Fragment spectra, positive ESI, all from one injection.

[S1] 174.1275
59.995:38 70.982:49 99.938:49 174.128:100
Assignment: Best ion formula, uncertain: C12H16N+. Much of the strong signal is not assigned to this ion. tR 30.5 min. CE 53.

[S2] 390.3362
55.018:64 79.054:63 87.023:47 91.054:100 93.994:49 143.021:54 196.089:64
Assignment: Best ion formula, uncertain: C25H44NO2+. Confidence 0.63. tR 29.7 min. CE 53.
Fragment ions: 55.018 = C3H3O+; 79.054 = C6H7+; 91.054 = C7H7+

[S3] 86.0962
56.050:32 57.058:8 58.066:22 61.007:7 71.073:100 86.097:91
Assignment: The ion is C5H12N+. This scan alone may not settle the call. Confidence 0.98. The spectrum may be mixed. tR 31.3 min. CE 53.
Fragment ions: 56.050 = C3H6N+; 58.066 = C3H8N+; 86.097 = C5H12N+ precursor

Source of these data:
Source: Rattus norvegicus
Instrument: Thermo Q Exactive Orbitrap
Sample: treatment: fluoxetine; dose: 15 mg/kg/day; health: control (group housed); time: 3 weeks treatment; material: serum; group: Control
Title: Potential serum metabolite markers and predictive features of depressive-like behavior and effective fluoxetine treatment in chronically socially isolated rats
